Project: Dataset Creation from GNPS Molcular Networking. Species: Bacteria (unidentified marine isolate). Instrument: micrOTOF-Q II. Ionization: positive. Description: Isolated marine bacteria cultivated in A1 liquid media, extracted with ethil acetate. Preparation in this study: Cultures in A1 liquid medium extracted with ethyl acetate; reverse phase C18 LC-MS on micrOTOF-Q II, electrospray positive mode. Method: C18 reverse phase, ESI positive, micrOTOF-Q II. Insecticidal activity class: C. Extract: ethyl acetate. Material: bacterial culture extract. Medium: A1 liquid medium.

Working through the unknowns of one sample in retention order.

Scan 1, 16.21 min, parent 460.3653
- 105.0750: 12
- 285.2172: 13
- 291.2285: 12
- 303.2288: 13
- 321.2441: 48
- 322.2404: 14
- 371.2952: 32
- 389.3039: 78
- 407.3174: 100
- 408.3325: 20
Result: Unassigned.

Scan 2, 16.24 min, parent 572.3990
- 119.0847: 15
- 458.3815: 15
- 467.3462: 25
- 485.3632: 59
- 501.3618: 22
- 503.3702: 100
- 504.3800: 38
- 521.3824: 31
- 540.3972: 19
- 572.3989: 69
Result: Formula candidates: C34H54NO6+ 0.11.

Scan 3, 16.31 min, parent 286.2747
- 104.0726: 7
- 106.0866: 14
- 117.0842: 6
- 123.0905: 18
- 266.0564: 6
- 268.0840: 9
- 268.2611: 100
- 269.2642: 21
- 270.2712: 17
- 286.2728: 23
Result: Neutral losses: H2O to 268.2611. C17H36NO2+; most likely C17H35NO2 as [M+H]+. No structure assigned. Confidence 0.74.
Chance of each structure for C17H35NO2 [M+H]+: 3-dehydro-15-methylhexadecasphinganine, CC(C)CCCCCCCCCCCC(=O)C(N)CO, p=0.11; something else, p=0.89
